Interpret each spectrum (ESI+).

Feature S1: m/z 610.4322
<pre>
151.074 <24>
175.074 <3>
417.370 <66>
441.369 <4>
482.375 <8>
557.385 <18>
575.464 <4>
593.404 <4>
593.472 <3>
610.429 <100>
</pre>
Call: No confident formula. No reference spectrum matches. tR 3.0 min.

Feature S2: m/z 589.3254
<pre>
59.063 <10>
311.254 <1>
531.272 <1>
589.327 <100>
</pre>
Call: Tentative composition C35H45N2O6+. This ion alone may not settle the call. tR 2.3 min.

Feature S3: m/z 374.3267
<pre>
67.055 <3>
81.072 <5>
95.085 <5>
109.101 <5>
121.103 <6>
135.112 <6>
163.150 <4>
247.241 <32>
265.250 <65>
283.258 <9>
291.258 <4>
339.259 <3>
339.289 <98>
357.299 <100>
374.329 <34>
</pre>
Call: A weak lead: MG 18:1, C21H40O4, [M+NH4]+. This ion alone may not settle the call. tR 3.0 min.
Fragment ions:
- 95.085: C7H11+
- 109.101: C8H13+
- 339.289: C21H39O3+ loss of H2O + NH3
- 357.299: C21H41O4+ loss of NH3
- 374.329: precursor

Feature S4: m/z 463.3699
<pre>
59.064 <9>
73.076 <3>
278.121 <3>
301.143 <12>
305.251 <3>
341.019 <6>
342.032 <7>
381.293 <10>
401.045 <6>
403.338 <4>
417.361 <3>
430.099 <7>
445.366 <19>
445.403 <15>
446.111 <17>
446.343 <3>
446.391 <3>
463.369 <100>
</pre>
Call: Losses from the precursor: NH3 to 446.343. By mass alone: 73.076 C3H9N2+. No confident formula. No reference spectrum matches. tR 3.7 min.

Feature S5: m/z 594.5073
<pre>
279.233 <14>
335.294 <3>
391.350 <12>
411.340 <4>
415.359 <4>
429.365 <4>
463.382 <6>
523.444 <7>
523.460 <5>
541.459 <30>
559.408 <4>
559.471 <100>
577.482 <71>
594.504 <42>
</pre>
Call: Ion C36H68NO5+, likely [M+NH4]+ of C36H64O5; structure open. tR 3.0 min.
Fragment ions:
- 279.233: C18H31O2+
- 541.459: C36H61O3+ loss of 2 H2O + NH3
- 559.471: C36H63O4+ loss of H2O + NH3
- 577.482: C36H65O5+ loss of NH3
- 594.504: precursor

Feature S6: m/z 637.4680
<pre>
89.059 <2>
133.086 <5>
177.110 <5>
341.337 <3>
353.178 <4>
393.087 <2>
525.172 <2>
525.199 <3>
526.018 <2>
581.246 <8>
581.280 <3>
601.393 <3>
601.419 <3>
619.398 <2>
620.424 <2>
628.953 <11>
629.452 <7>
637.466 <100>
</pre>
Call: By mass alone: 89.059 C4H9O2+. No confident formula. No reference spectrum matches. tR 3.5 min.

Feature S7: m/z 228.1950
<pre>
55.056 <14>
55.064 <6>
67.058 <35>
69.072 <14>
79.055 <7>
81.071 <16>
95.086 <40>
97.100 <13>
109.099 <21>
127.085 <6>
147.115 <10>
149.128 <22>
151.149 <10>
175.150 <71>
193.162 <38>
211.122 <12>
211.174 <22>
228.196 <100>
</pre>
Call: Tentative composition C13H26NO2+. This scan alone may not settle the call. tR 3.0 min.

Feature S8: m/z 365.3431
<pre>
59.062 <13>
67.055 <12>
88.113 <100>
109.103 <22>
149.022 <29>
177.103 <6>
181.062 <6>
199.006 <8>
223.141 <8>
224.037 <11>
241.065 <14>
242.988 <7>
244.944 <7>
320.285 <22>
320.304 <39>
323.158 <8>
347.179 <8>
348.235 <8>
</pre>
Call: Losses from the precursor: C2H7N to 320.285. By mass alone: 88.113 C5H14N+. No confident formula. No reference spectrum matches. tR 3.7 min.

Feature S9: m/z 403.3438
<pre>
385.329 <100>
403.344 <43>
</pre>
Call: [M+H]+ of C23H46O5; a weak lead is [3-hydroxy-2,2-bis(hydroxymethyl)propyl] octadecanoate, CCCCCCCCCCCCCCCCCC(=O)OCC(CO)(CO)CO or something close to it. tR 3.5 min.
Fragment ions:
- 385.329: C23H45O4+ loss of H2O
- 403.344: precursor
Possible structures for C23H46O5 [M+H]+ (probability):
- 22% [3-hydroxy-2,2-bis(hydroxymethyl)propyl] octadecanoate, CCCCCCCCCCCCCCCCCC(=O)OCC(CO)(CO)CO
- 6% CC(CCC(C(=O)OCC(CO)(CO)CO)C(C)CC(C)(C)C)CC(C)(C)C
- 72% not listed

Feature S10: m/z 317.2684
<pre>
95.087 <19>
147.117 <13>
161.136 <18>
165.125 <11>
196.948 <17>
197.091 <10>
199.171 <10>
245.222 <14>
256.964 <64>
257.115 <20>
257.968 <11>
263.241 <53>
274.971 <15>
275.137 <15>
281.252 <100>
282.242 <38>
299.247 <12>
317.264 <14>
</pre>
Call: Tentative composition C18H37O4+. tR 2.9 min.

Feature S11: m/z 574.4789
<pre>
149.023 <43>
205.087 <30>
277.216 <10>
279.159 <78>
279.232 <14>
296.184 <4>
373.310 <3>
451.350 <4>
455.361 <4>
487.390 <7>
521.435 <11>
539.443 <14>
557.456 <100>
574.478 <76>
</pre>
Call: Losses from the precursor: NH3 to 557.456, H2O + NH3 to 539.443. Formula candidates: C34H65NNaO4+ 0.09. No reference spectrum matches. tR 3.9 min.

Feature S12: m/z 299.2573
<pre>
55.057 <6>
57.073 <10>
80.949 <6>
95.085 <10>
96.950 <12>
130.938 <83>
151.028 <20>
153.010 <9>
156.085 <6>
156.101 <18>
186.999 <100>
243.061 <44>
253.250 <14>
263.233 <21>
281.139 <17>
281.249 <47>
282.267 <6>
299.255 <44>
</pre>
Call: Tentative composition C18H35O3+. This scan alone may not settle the call. tR 3.0 min.

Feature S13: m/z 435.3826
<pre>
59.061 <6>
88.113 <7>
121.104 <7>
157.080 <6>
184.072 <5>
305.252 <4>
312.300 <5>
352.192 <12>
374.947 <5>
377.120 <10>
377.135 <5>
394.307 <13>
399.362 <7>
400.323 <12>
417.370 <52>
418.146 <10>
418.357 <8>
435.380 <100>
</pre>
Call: Tentative composition C28H51O3+. This ion alone may not settle the call. tR 4.0 min.

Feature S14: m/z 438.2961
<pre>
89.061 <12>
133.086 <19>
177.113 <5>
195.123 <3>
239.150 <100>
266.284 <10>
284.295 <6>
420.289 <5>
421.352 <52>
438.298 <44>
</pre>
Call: Tentative composition C21H45NO6P+. tR 2.0 min.

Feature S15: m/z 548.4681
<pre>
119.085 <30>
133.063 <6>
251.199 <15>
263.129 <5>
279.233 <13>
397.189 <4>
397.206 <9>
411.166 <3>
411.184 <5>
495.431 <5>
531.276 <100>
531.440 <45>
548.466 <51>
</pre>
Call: Losses from the precursor: NH3 to 531.440. By mass alone: 119.085 C9H11+. No confident formula. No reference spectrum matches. tR 3.5 min.

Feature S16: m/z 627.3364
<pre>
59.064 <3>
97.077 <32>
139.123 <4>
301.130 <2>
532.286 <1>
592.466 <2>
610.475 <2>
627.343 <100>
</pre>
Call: By mass alone: 139.123 C8H15N2+, 97.077 C5H9N2+. No confident formula. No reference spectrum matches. tR 2.2 min.

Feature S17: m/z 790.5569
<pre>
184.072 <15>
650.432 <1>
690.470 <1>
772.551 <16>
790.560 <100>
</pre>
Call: Tentative composition C42H81NO10P+. tR 3.6 min.
Fragment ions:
- 184.072: C9H12O4+•
- 690.470: C36H69NO9P+
- 772.551: C42H79NO9P+ loss of H2O
- 790.560: precursor

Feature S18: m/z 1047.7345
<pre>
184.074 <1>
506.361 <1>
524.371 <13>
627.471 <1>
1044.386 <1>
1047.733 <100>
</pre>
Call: The ion is C52H109N2O14P2+. tR 2.4 min.

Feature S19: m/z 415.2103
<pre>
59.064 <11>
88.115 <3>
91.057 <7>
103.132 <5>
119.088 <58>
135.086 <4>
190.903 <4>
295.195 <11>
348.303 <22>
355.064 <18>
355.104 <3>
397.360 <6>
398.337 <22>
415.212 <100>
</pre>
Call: Tentative composition C24H31O6+. tR 3.0 min.

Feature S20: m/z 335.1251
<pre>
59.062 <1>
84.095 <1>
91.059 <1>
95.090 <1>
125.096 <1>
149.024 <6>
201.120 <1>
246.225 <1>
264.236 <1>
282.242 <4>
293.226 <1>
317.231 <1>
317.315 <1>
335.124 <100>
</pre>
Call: The ion is C19H20NaO4+. This scan alone may not settle the call. tR 3.2 min.

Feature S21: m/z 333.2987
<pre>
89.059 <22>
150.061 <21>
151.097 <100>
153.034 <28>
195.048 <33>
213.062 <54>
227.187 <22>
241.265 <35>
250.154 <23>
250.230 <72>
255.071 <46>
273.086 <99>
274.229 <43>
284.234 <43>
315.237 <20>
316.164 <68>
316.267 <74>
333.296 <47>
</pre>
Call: Tentative composition C19H41O4+. The call may need more than this one scan. tR 2.2 min.

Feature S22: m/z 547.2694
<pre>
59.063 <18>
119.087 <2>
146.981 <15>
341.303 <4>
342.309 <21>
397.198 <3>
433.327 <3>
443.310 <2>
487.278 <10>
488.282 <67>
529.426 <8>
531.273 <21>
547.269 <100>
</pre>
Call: Tentative composition C25H45N2O7P2+. This ion alone may not settle the call. tR 2.2 min.

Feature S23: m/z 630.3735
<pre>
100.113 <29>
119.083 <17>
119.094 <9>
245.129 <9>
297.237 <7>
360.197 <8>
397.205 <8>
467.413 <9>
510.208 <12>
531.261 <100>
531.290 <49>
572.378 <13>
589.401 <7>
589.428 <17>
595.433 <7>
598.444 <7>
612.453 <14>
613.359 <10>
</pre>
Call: By mass alone: 100.113 C6H14N+. No confident formula. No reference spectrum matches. tR 3.1 min.

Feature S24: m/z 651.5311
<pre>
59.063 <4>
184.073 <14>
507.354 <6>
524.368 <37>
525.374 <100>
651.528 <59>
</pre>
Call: The ion is C38H71N2O6+. This ion alone may not settle the call. tR 2.4 min.

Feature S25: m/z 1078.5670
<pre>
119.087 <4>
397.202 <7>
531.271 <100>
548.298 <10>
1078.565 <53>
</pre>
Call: Tentative composition C66H80NO12+. This ion alone may not settle the call. Much of the strong signal is not assigned to this ion. tR 2.7 min.

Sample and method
Run type: pooled QC
Method: QTOF positive mode
Dataset: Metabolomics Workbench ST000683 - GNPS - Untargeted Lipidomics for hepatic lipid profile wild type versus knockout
Keywords: Metabolomics Workbench, ST000683, MS analysis
